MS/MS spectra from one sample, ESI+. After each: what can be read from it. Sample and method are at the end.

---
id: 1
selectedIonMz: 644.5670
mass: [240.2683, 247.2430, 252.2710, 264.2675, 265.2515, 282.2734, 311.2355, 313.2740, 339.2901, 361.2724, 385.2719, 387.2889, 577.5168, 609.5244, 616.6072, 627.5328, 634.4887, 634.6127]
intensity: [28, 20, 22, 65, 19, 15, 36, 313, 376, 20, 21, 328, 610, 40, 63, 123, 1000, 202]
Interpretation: Tentative composition C41H74NO4+. A better scan would help confirm this. It comes off at 7.9 min.
Peak assignments: 264.2675 = C18H34N+ | 313.2740 = C19H37O3+ | 339.2901 = C21H39O3+ | 387.2889 = C25H39O3+ | 577.5168 = C37H69O4+ (C4H5N lost) | 627.5328 = C41H71O4+ (NH3 lost)

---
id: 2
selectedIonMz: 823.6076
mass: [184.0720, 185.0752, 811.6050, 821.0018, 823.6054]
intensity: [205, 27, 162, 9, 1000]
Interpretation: Tentative composition C47H85NO8P+. The selected precursor is its M+1 isotope peak. It comes off at 6.6 min.

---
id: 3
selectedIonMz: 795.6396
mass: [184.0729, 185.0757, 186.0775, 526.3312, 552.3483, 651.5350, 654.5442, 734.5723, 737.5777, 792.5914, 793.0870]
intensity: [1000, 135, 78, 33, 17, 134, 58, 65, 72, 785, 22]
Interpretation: A weak lead: SM 41:4;O2, C46H87N2O6P, [M+H]+. It comes off at 6.6 min.

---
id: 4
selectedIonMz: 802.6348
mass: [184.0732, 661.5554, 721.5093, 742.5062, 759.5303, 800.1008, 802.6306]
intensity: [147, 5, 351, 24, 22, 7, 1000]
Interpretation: Ion formula C45H89NO8P+; adduct and structure open. It comes off at 7.6 min.

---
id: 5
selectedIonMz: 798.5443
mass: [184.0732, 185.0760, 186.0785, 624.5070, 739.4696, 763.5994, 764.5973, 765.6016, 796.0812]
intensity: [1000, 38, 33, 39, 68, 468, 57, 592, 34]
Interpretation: Tentative composition C47H77NO7P+. It comes off at 6.7 min.

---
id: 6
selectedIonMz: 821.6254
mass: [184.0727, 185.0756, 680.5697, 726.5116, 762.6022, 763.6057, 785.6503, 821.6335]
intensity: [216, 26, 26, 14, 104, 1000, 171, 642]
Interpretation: Tentative composition C48H87NO7P+. The selected precursor is its M+1 isotope peak. It comes off at 7.2 min.

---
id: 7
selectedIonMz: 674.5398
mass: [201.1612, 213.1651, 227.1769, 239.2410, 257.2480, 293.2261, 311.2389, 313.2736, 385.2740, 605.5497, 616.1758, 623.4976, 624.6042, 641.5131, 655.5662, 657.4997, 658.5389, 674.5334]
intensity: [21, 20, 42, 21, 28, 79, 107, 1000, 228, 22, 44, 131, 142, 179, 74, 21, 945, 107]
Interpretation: Tentative formulas, best first: C41H72NO6+ (score 0.11, explains 70%). It comes off at 7.4 min.

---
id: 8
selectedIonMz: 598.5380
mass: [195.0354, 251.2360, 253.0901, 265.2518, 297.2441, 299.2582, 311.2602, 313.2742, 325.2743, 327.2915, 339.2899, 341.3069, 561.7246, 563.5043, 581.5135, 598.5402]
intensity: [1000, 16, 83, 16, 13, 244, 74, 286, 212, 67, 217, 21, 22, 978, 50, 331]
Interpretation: Ion formula C36H72NO5+; adduct and structure open. Likely class: Glycerolipids. It comes off at 7.7 min.
Peak assignments: 299.2582 = C18H35O3+ | 313.2742 = C19H37O3+ | 325.2743 = C20H37O3+ | 339.2899 = C21H39O3+ | 563.5043 = C36H67O4+ (H2O + NH3 lost) | 581.5135 = C36H69O5+ (NH3 lost) | 598.5402 = C36H72NO5+ precursor

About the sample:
Sample origin: Rattus norvegicus
Preparation in this study: Lipid extraction from supraspinatus muscle.
Setting: right shoulder
Material: supraspinatus muscle
Time: 30 days after surgery
Health: rotator cuff tear
Data set: Metabolomics Workbench ST000666 - GNPS - Rat Rotator Cuff Lipidomics
